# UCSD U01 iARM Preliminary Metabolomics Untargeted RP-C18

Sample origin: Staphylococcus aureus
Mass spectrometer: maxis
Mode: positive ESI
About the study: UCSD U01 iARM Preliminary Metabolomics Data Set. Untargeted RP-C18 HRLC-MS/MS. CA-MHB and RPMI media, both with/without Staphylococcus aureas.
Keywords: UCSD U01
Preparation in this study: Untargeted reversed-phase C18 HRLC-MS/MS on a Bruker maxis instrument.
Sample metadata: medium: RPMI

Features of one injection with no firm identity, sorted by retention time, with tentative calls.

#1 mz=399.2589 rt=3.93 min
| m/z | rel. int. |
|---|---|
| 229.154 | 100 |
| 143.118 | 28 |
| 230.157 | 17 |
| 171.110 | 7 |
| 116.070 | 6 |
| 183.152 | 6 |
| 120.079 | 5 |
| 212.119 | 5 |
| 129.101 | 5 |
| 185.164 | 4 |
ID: Likely formula C19H34N4O5 ([M+H]+, ion C19H35N4O5+). (p = 0.80).
Assigned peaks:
116.070: C5H10NO2+
143.118: C7H15N2O+
183.152: C10H19N2O+
185.164: C10H21N2O+
212.119: C13H14N3+
229.154: C11H21N2O3+
Structure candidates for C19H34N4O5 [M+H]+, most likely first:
CCC(C)C(NC(=O)C1CCCN1C(=O)C(NC(=O)C(C)N)C(C)C)C(=O)O 0.20
CCC(C)C(NC(=O)C1CCCN1C(=O)C(NC(=O)CN)C(C)CC)C(=O)O (in silico) 0.04
something else 0.76

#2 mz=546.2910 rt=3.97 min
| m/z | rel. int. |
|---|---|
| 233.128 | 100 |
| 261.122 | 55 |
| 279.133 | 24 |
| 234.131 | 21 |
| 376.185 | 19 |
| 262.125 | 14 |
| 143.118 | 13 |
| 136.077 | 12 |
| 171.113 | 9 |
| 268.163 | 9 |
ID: [M+H]+ of C27H39N5O7; a weak lead is CC(N)C(=O)NC(C(=O)N1CCCC1C(=O)NC(Cc1ccc(O)cc1)C(=O)N1CCCC1C(=O)O)C(C)C or something close to it. Class: Polypeptides. (p = 0.63).
Assigned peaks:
136.077: C8H10NO+
143.118: C7H15N2O+
171.113: C8H15N2O2+
268.163: C8H22N5O5+
Structure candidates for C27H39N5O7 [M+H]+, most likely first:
CC(N)C(=O)NC(C(=O)N1CCCC1C(=O)NC(Cc1ccc(O)cc1)C(=O)N1CCCC1C(=O)O)C(C)C 0.63
something else 0.37

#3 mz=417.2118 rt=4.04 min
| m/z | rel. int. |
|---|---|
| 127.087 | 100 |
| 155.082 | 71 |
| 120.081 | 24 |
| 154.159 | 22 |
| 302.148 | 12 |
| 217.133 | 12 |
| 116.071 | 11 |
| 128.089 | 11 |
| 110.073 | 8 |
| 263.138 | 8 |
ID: Ion formula probably C21H29N4O5+. (p = 0.58).
Assigned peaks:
110.073: C5H8N3+
116.071: C5H10NO2+
120.081: C8H10N+
127.087: C6H11N2O+
154.159: C10H20N+
155.082: C7H11N2O2+
302.148: C16H20N3O3+
Structure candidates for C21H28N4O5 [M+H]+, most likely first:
NC(Cc1ccccc1)C(=O)N1CCCC1C(=O)NCC(=O)N1CCCC1C(=O)O 0.07
NCC(=O)N1CCCC1C(=O)NC(Cc1ccccc1)C(=O)N1CCCC1C(=O)O (in silico) 0.05
CC=C(NC(=O)C(C)N)C(=O)NC(Cc1ccccc1)C(=O)N1CCCC1C(=O)O (in silico) 0.03
something else 0.85

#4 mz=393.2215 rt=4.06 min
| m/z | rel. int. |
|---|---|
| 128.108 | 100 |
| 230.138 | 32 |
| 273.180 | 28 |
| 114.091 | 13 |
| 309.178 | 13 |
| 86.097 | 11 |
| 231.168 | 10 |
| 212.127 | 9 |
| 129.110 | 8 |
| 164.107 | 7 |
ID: Ion formula probably C17H33N2O8+. (p = 0.55).
Assigned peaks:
86.097: C5H12N+
114.091: C6H12NO+
128.108: C7H14NO+
164.107: C10H14NO+
212.127: C11H18NO3+
230.138: C11H20NO4+
231.168: C11H23N2O3+
273.180: C13H25N2O4+

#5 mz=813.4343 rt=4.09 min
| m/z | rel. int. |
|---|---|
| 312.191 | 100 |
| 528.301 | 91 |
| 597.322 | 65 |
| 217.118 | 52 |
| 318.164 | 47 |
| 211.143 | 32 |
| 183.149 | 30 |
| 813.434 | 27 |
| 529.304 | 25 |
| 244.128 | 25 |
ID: Likely formula C36H60N8O13 ([M+H]+, ion C36H61N8O13+). (p = 0.81).
Assigned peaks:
183.149: C10H19N2O+
813.434: C36H61N8O13+ (precursor)

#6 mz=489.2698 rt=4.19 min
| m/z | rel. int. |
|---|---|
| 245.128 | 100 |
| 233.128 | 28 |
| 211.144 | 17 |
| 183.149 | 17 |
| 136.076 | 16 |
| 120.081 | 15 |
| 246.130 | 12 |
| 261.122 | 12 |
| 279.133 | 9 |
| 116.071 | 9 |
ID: [M+H]+ of C25H36N4O6; a weak lead is CC(C)CC(N)C(=O)N1CCCC1C(=O)NC(Cc1ccc(O)cc1)C(=O)N1CCCC1C(=O)O or something close to it. Class: Polypeptides. (p = 0.52).
Assigned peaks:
116.071: C5H10NO2+
120.081: C8H10N+
136.076: C8H10NO+
183.149: C10H19N2O+
211.144: C11H19N2O2+
Structure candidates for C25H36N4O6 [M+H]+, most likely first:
CC(C)CC(N)C(=O)N1CCCC1C(=O)NC(Cc1ccc(O)cc1)C(=O)N1CCCC1C(=O)O 0.18
CCC(C)C(N)C(=O)N1CCCC1C(=O)NC(Cc1ccc(O)cc1)C(=O)N1CCCC1C(=O)O (in silico) 0.04
something else 0.78

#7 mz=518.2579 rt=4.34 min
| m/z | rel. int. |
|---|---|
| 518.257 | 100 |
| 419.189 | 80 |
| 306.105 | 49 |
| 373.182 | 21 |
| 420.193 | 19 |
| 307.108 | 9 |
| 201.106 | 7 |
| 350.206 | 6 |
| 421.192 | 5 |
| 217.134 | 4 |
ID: Likely formula C23H37N5O7 ([M+Na]+, ion C23H37N5NaO7+). (p = 0.82).
Assigned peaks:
419.189: C18H28N4NaO6+ (C5H9NO lost)
518.257: C23H37N5NaO7+ (precursor)

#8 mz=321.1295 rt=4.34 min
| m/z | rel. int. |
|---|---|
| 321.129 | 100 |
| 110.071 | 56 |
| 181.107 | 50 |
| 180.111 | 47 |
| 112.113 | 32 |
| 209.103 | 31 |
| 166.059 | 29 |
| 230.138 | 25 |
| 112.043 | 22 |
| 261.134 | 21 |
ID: Losses from the precursor: C2H8NO4P to 180.111. Fragments with one fitting formula: 112.113 C7H14N+.

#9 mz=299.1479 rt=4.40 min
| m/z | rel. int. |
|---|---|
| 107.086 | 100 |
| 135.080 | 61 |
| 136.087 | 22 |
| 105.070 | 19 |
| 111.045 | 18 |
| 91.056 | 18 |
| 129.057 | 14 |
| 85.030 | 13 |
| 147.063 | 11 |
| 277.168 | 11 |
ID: Likely formula C15H22O6 ([M+H]+, ion C15H23O6+). This scan alone may not settle the call. (p = 0.87).
Assigned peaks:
85.030: C4H5O2+
91.056: C7H7+
105.070: C8H9+
107.086: C8H11+
111.045: C6H7O2+
135.080: C9H11O+
Structure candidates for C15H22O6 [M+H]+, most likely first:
Cc1ccc(C2OCC(O)C(C(O)C(O)CO)O2)cc1C 0.14
Cc1ccc(C2OC(CO)C(O)C(C(O)CO)O2)cc1C 0.07
Cc1ccc(C2OCC(O)C(C(O)C(O)CO)O2)c(C)c1 0.05
something else 0.74

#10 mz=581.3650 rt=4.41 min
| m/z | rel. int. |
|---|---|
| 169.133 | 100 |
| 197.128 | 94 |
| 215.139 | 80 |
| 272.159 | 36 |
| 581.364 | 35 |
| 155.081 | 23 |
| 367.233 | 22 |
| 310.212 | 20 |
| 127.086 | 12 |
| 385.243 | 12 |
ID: [M+H]+ of C28H48N6O7; a weak lead is CC(C)CC(NC(=O)C(NC(=O)C1CCCN1)C(C)C)C(=O)NCC(=O)N1CCCC1C(=O)NC(C(=O)O)C(C)C or something close to it. Class: Polypeptides. (p = 0.51).
Assigned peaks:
155.081: C7H11N2O2+
169.133: C9H17N2O+
197.128: C10H17N2O2+
215.139: C10H19N2O3+
581.364: C28H49N6O7+ (precursor)
Structure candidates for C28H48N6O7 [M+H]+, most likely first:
CC(C)CC(NC(=O)C(NC(=O)C1CCCN1)C(C)C)C(=O)NCC(=O)N1CCCC1C(=O)NC(C(=O)O)C(C)C 0.20
something else 0.80

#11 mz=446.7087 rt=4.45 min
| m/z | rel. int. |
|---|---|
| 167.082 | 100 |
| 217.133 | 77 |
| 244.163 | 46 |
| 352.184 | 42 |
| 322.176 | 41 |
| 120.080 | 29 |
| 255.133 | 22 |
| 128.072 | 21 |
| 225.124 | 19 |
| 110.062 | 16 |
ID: Fragments with one fitting formula: 110.062 C6H8NO+.

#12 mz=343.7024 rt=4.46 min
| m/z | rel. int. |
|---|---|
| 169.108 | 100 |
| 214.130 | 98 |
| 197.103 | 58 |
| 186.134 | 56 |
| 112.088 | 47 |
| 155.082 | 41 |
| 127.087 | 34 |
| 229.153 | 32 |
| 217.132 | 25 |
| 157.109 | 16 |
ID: No annotation.

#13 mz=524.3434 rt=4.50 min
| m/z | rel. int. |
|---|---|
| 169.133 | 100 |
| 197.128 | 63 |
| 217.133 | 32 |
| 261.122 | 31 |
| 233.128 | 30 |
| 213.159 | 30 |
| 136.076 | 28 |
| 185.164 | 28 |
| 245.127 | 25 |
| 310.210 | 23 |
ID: Ion formula probably C26H46N5O6+. (p = 0.69).
Assigned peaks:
136.076: C8H10NO+
185.164: C10H21N2O+

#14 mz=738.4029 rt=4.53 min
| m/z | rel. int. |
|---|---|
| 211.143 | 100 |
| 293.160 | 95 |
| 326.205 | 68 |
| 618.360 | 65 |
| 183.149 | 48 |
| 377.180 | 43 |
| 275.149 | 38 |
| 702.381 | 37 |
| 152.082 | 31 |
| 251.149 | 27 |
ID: Likely formula C34H55N7O11 ([M+H]+, ion C34H56N7O11+). (p = 0.77).
Assigned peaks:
152.082: C7H10N3O+
183.149: C10H19N2O+
702.381: C34H52N7O9+ (2 H2O lost)

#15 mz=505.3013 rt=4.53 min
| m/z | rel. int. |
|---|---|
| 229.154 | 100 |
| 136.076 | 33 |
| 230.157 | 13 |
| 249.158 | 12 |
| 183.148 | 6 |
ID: [M+H]+ of C26H40N4O6; a weak lead is CCC(C)C(NC(=O)C1CCCN1C(=O)C(NC(=O)C(N)Cc1ccc(O)cc1)C(C)CC)C(=O)O or something close to it. Class: Polypeptides. (p = 0.53).
Assigned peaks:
136.076: C8H10NO+
183.148: C10H19N2O+
229.154: C11H21N2O3+
Structure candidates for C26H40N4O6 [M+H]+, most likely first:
CCC(C)C(NC(=O)C1CCCN1C(=O)C(NC(=O)C(N)Cc1ccc(O)cc1)C(C)CC)C(=O)O 0.38
CCC(C)C(NC(=O)C1CCCN1C(=O)C(CC(C)C)NC(=O)C(N)Cc1ccc(O)cc1)C(=O)O (in silico) 0.03
CCC(C)C(NC(=O)C(N)Cc1ccc(O)cc1)C(=O)N1CCCC1C(=O)NC(CC(C)C)C(=O)O (in silico) 0.03
something else 0.56

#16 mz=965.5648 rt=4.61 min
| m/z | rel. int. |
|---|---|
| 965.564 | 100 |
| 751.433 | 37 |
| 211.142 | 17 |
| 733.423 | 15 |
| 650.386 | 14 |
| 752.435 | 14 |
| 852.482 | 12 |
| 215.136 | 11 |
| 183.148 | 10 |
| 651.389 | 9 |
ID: Likely formula C45H76N10O13 ([M+H]+, ion C45H77N10O13+). Class: Polypeptides. (p = 0.84).
Structure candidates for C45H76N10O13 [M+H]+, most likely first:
CCC(C)C(N)C(=O)N1CCCC1C(=O)N1CCCC1C(=O)NC(CC(C)C)C(=O)NC(C(=O)NC(CCC(N)=O)C(=O)NC(C(=O)N1CCCC1C(=O)NC(C(=O)O)C(C)C)C(C)O)C(C)O 0.51
something else 0.49

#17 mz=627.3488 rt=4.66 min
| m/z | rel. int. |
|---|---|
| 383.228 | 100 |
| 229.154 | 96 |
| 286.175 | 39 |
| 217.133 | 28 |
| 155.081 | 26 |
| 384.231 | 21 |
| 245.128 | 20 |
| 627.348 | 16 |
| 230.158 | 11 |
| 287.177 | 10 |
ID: [M+H]+ of C32H46N6O7; probably Isoleucine, L-prolyl-phenylalanyl-prolylglycyl-prolyl-, CCC(C)C(NC(=O)C1CCCN1C(=O)CNC(=O)C1CCCN1C(=O)C(Cc1ccccc1)NC(=O)C1CCCN1)C(=O)O or a near isomer. Class: Polypeptides. (p = 0.71).
Assigned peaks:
155.081: C7H11N2O2+
229.154: C11H21N2O3+
627.348: C32H47N6O7+ (precursor)
Structure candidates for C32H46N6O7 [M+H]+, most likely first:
Isoleucine, L-prolyl-phenylalanyl-prolylglycyl-prolyl-, CCC(C)C(NC(=O)C1CCCN1C(=O)CNC(=O)C1CCCN1C(=O)C(Cc1ccccc1)NC(=O)C1CCCN1)C(=O)O 0.71
CC(C)CC(NC(=O)C1CCCN1C(=O)CNC(=O)C1CCCN1C(=O)C(Cc1ccccc1)NC(=O)C1CCCN1)C(=O)O (in silico) 0.03
something else 0.26

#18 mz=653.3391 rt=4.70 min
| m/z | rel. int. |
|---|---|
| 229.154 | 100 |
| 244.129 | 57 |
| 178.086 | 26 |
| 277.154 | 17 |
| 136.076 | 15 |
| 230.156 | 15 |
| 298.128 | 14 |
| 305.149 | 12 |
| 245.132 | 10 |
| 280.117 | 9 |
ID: Likely formula C31H48N4O11 ([M+H]+, ion C31H49N4O11+). This scan alone may not settle the call. (p = 0.87).
Assigned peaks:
136.076: C8H10NO+
178.086: C10H12NO2+
229.154: C11H21N2O3+
244.129: C10H18N3O4+

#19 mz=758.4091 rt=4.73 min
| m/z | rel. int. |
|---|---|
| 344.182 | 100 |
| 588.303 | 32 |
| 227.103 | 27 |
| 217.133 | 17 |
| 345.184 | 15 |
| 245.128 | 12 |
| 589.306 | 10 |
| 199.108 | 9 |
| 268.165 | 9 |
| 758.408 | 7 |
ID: Likely formula C37H55N7O10 ([M+H]+, ion C37H56N7O10+). Class: Carboxylic acids and derivatives. (p = 0.88).
Assigned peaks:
199.108: C9H15N2O3+
217.133: C13H17N2O+
758.408: C37H56N7O10+ (precursor)
Structure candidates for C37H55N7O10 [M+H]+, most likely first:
CC(NC(=O)C(N)C(C)C)C(=O)N1CCCC1C(=O)NC(Cc1ccccc1)C(=O)N1CCCC1C(=O)NC(CCC(=O)O)C(=O)NC(C(=O)O)C(C)C (in silico) 0.22
something else 0.78

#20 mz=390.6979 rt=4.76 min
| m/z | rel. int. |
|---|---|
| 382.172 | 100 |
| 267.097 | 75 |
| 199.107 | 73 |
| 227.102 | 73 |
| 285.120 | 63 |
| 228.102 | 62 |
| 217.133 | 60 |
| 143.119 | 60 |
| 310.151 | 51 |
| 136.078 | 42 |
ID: Unassigned.

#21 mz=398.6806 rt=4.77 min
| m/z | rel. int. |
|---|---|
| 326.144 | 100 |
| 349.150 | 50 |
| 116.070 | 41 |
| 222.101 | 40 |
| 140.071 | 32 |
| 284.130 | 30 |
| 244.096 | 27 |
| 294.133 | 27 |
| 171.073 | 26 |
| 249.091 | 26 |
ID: Fragments with one fitting formula: 116.070 C5H10NO2+.

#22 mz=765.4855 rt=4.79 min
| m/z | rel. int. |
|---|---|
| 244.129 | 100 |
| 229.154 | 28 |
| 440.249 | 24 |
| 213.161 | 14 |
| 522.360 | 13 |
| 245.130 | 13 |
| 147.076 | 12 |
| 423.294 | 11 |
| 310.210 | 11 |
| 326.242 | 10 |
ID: Likely formula C37H64N8O9 ([M+H]+, ion C37H65N8O9+). (p = 0.74).
Assigned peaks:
213.161: C11H21N2O2+
310.210: C11H28N5O5+

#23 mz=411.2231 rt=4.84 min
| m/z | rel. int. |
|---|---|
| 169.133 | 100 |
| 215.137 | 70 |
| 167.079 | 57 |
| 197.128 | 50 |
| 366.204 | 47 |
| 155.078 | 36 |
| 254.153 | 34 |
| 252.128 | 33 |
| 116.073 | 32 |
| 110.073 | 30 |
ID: Losses from the precursor: CH3NO to 366.204.

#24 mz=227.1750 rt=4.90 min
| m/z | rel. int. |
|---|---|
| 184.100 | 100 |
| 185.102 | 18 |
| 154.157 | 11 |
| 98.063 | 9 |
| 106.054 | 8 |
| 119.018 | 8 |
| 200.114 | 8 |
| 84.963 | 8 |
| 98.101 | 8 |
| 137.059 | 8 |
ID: Unknown.

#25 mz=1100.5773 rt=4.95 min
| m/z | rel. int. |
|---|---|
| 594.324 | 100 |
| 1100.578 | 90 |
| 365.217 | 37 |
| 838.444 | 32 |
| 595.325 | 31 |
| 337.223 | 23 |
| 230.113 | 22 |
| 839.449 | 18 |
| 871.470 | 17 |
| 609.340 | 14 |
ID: Ion formula C55H78N11O13+; adduct and structure open. Class: Carboxylic acids and derivatives. (p = 0.98)

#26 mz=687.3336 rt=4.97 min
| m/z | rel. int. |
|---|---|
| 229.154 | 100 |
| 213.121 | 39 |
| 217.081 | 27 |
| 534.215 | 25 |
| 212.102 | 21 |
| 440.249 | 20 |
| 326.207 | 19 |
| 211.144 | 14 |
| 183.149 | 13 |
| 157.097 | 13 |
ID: No confident match or formula.

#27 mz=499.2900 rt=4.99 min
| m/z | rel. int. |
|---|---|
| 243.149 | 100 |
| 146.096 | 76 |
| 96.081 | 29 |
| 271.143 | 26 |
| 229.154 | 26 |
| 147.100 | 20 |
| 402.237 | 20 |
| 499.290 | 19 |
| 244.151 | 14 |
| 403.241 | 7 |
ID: Likely formula C27H38N4O5 ([M+H]+, ion C27H39N4O5+). (p = 0.84).
Assigned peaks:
96.081: C6H10N+
146.096: C10H12N+
229.154: C11H21N2O3+
402.237: C22H32N3O4+ (C5H7NO lost)
499.290: C27H39N4O5+ (precursor)

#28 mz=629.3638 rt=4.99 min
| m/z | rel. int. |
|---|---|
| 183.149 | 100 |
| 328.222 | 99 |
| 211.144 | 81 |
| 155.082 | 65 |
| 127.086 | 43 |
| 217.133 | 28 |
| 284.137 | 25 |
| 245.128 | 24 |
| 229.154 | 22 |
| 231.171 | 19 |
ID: [M+H]+ of C32H48N6O7; a weak lead is CCC(C)C(NC(=O)C1CCCN1C(=O)C(Cc1ccccc1)NC(=O)C1CCCN1C(=O)CN)C(=O)NC(C(=O)O)C(C)C or something close to it. Class: Polypeptides. (p = 0.52).
Assigned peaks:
127.086: C6H11N2O+
155.082: C7H11N2O2+
183.149: C10H19N2O+
211.144: C11H19N2O2+
217.133: C13H17N2O+
229.154: C11H21N2O3+
231.171: C11H23N2O3+
245.128: C14H17N2O2+
284.137: C11H18N5O4+
Structure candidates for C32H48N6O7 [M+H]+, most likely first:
CCC(C)C(NC(=O)C1CCCN1C(=O)C(Cc1ccccc1)NC(=O)C1CCCN1C(=O)CN)C(=O)NC(C(=O)O)C(C)C 0.42
CC(C)CC(NC(=O)C1CCCN1C(=O)C(Cc1ccccc1)NC(=O)C1CCCN1C(=O)CN)C(=O)NC(C(=O)O)C(C)C (in silico) 0.07
something else 0.51

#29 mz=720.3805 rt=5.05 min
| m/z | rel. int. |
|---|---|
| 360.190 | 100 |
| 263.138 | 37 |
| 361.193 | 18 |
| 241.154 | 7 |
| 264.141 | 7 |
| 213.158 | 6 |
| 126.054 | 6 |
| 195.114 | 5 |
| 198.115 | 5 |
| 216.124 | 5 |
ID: Ion formula probably C35H54N5O11+. (p = 0.53).
Assigned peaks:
195.114: C10H15N2O2+

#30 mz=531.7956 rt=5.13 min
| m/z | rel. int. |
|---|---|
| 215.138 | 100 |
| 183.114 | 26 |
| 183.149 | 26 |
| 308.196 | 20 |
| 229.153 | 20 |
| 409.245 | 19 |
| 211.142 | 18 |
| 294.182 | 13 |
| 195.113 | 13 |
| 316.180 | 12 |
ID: Unknown.
